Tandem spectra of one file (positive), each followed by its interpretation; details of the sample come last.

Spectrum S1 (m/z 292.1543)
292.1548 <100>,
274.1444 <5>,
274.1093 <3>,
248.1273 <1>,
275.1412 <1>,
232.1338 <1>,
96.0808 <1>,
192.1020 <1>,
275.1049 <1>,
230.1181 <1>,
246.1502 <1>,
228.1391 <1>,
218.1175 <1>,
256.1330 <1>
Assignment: Neutral losses: H2O to 274.1444, CH2O2 to 246.1502, C2H4O2 to 232.1338, CH2O2 + H2O to 228.1391. Likely formula C16H21NO4 ([M+H]+, ion C16H22NO4+). Estimated probability 0.89. tR 0.7 min.
Chance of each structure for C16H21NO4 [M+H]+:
0.10 O=C1CC2CC3C(=O)C4(O)N5CCCC13C4(C2)C(O)CC5
0.10 O=C1C=C2C(O)(CCCN3CCC4=CCC(O)CC423)CO1
0.80 not listed

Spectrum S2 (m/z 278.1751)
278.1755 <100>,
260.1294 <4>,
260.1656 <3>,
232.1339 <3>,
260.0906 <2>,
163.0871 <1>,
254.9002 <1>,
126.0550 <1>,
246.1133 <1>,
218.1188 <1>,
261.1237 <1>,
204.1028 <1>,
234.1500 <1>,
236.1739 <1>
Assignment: Neutral losses: H2O to 260.1656, C2H6O to 232.1339. Tentative composition C16H24NO3+. tR 0.8 min.

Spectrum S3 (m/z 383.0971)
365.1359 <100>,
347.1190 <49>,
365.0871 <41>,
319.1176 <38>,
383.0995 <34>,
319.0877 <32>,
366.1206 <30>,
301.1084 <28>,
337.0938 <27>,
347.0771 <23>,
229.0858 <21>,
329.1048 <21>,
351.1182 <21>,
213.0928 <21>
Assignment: Neutral losses: H2O to 365.0871, 2 H2O to 347.0771. Tentative composition C17H19O10+. tR 2.5 min.

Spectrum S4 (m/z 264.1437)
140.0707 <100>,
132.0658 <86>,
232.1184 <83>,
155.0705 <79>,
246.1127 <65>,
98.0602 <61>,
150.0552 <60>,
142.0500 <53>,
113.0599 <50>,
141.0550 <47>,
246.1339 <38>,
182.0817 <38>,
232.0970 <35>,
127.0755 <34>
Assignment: Neutral losses: H2O to 246.1339, CH4O to 232.1184. Likely formula C11H21NO6 ([M+H]+, ion C11H22NO6+). Estimated probability 0.85. tR 2.8 min.

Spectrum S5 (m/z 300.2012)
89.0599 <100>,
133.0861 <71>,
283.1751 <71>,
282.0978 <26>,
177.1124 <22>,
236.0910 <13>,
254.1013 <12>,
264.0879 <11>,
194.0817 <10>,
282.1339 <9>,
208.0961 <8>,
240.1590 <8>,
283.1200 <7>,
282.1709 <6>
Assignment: Neutral losses: NH3 to 283.1751. Tentative composition C12H30NO7+. Another ion of the same compound would help confirm this. Estimated probability 0.68. tR 3.0 min.

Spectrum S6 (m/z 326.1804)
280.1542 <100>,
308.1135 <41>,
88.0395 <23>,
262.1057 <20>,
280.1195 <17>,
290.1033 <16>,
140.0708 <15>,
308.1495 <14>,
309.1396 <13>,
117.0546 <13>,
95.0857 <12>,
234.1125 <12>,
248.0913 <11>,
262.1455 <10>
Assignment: Low-mass fragments fit 140.0708 C7H10NO2+, 117.0546 C5H9O3+, 95.0857 C7H11+, 88.0395 C3H6NO2+. tR 3.5 min.

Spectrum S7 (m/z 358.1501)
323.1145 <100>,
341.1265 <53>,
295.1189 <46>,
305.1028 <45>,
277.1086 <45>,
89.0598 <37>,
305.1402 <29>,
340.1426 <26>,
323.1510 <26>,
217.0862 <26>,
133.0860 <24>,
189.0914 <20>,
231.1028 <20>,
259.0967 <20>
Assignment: Likely formula C16H20O8 ([M+NH4]+, ion C16H24NO8+). Estimated probability 0.91. tR 3.7 min.

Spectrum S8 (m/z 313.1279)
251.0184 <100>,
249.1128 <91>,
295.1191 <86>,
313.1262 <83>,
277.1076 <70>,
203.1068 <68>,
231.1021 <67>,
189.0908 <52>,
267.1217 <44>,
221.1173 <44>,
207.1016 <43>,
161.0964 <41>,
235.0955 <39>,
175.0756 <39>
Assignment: Neutral losses: 2 H2O to 277.1076, CH2O2 to 267.1217, CH2O2 + H2O to 249.1128. tR 4.0 min.

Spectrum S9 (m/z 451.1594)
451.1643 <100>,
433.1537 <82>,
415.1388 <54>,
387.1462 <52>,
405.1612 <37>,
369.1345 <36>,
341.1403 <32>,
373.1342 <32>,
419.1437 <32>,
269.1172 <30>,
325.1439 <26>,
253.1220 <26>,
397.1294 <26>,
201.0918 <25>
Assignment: Neutral losses: 2 H2O to 415.1388, 3 H2O to 397.1294. tR 4.2 min.

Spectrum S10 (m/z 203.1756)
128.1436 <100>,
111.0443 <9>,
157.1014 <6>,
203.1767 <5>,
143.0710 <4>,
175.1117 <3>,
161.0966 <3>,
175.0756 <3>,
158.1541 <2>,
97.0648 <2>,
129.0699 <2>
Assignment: Neutral losses: C2H5NO2 to 128.1436. Likely formula C10H22N2O2 ([M+H]+, ion C10H23N2O2+). Class: Carboxylic acids and derivatives. Estimated probability 0.87. tR 4.4 min.

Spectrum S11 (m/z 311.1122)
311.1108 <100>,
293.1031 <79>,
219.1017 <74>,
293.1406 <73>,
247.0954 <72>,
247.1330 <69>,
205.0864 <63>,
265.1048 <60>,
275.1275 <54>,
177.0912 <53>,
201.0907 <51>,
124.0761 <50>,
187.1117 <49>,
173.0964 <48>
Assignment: Likely calcium adduct ion: CaC9H23N2O7+. Estimated probability 0.56. tR 4.5 min.

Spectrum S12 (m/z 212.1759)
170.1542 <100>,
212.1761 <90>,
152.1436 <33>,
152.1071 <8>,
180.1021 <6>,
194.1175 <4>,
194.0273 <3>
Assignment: Likely formula C11H21N3O ([M+H]+, ion C11H22N3O+). Estimated probability 0.81. tR 5.2 min.

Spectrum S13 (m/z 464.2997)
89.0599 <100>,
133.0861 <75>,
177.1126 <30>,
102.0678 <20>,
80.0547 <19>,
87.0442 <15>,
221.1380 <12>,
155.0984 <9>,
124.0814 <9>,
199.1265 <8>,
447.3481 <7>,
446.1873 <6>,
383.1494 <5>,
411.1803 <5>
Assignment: Low-mass fragments fit 133.0861 C6H13O3+, 89.0599 C4H9O2+, 87.0442 C4H7O2+. Often a marker: 133.0861 (polyethylene glycol unit), 89.0599 (polyethylene glycol unit); isomers are possible. Formula candidates: C26H42NO6+, score 0.10. tR 6.1 min.

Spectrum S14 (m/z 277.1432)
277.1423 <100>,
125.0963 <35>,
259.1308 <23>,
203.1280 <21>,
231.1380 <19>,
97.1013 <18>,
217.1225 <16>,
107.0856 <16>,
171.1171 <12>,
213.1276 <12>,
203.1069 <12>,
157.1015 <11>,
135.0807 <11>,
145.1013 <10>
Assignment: Neutral losses: CH2O2 to 231.1380, C2H4O2 to 217.1225, CH2O2 + H2O to 213.1276, C5H8O4 to 145.1013. Tentative composition C16H21O4+. Estimated probability 0.82. tR 6.5 min.

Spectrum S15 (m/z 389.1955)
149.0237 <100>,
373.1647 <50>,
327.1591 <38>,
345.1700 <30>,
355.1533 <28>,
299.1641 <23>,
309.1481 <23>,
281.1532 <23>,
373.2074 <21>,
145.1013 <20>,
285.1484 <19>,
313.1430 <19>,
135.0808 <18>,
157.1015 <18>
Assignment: Likely formula C22H28O6 ([M+H]+, ion C22H29O6+). Estimated probability 0.80. tR 6.5 min.

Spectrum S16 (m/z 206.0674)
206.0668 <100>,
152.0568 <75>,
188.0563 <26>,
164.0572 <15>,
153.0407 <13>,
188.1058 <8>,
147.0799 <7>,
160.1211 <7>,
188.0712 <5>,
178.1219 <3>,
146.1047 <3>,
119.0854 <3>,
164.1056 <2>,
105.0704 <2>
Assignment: Neutral losses: H2O to 188.0563, C2H2O to 164.0572. Tentative composition C8H8N5O2+. This spectrum alone may not be enough to confirm it. Estimated probability 0.81. tR 6.6 min.
Chance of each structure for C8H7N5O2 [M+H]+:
0.07 N-(6-oxo-1,7-dihydropurin-2-yl)prop-2-enamide, C=CC(=O)Nc1nc2nc[nH]c2c(=O)[nH]1
0.03 3-[(6-oxo-1,7-dihydropurin-2-yl)amino]prop-2-enal, O=CC=CNc1nc2nc[nH]c2c(=O)[nH]1
0.90 not listed

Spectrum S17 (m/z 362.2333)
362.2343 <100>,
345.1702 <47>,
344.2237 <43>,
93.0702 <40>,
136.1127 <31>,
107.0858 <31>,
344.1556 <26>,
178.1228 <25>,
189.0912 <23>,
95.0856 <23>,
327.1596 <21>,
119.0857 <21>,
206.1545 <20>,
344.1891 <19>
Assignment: Neutral losses: H2O to 344.2237. The ion is C21H32NO4+. Estimated probability 0.99. tR 6.9 min.

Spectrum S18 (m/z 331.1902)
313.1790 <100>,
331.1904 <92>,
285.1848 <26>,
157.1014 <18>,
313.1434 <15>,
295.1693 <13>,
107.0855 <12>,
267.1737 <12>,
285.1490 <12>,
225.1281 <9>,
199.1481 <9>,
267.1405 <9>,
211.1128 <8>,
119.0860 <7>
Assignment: Neutral losses: H2O to 313.1790, 2 H2O to 295.1693, CH2O2 to 285.1848, CH2O2 + H2O to 267.1737. The ion is C20H27O4+. tR 7.2 min.

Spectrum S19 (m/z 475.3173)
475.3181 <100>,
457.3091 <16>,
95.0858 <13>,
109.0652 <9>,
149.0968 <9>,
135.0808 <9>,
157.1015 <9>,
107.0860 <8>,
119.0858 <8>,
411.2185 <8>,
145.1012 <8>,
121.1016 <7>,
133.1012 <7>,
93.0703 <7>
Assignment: Tentative composition C27H43N2O5+. Estimated probability 0.78. tR 7.3 min.

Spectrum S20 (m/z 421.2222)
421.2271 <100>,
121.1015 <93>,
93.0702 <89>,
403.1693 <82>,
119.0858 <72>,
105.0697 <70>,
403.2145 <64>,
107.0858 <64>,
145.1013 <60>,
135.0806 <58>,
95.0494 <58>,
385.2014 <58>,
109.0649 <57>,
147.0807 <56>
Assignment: Neutral losses: 2 H2O to 385.2014. Tentative composition C23H33O7+. Estimated probability 0.81. tR 7.5 min.

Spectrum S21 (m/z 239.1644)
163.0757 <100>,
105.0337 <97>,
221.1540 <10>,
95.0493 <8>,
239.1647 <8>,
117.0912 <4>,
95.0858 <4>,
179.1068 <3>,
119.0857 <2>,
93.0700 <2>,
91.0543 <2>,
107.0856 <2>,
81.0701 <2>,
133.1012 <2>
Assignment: Neutral losses: H2O to 221.1540. Likely formula C14H22O3 ([M+H]+, ion C14H23O3+). Estimated probability 0.84. tR 7.5 min.

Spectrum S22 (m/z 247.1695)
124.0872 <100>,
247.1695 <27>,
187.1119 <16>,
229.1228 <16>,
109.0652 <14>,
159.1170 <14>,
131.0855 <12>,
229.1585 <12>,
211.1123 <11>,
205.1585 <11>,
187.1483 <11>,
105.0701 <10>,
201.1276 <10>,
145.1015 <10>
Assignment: Neutral losses: H2O to 229.1585, C2H2O to 205.1585, C2H4O2 to 187.1483. The ion is C16H23O2+. tR 8.6 min.

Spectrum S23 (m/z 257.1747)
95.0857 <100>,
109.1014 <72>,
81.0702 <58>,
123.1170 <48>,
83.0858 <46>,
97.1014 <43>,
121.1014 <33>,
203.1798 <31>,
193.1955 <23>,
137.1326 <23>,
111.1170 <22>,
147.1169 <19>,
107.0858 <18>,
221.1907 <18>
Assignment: Neutral losses: C6H10O4 to 111.1170. Likely formula C14H24O4 ([M+H]+, ion C14H25O4+). Estimated probability 0.82. tR 10.0 min.

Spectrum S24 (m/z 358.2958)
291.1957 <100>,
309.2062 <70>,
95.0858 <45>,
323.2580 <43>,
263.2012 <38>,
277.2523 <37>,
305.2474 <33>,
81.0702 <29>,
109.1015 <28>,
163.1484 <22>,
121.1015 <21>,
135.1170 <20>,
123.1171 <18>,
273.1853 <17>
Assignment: Neutral losses: H2O + NH3 to 323.2580. Likely formula C20H36O4 ([M+NH4]+, ion C20H40NO4+). Estimated probability 0.97. tR 10.1 min.

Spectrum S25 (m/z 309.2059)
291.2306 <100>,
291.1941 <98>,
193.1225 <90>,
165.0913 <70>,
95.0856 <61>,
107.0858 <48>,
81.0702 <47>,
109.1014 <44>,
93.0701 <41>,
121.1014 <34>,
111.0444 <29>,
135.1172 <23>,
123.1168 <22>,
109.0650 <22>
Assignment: The ion is C18H29O4+. Estimated probability 1.00. tR 10.2 min.

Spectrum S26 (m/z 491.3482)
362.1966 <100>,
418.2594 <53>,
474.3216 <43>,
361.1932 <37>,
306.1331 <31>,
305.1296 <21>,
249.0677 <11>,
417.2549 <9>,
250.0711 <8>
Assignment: Neutral losses: NH3 to 474.3216. Tentative composition C29H49NO3P+. What was isolated is the M+1 isotope of that ion. tR 11.8 min.

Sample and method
Source given for the study: environmental samples
Instrument: Q-Exactive
Preparation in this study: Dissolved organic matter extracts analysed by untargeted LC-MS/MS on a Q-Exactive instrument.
Sample metadata: method: Q-Exactive LC-MS/MS; material: seawater dissolved organic matter extract
Data set: DOM Scripps Pier - 02162016
Keywords: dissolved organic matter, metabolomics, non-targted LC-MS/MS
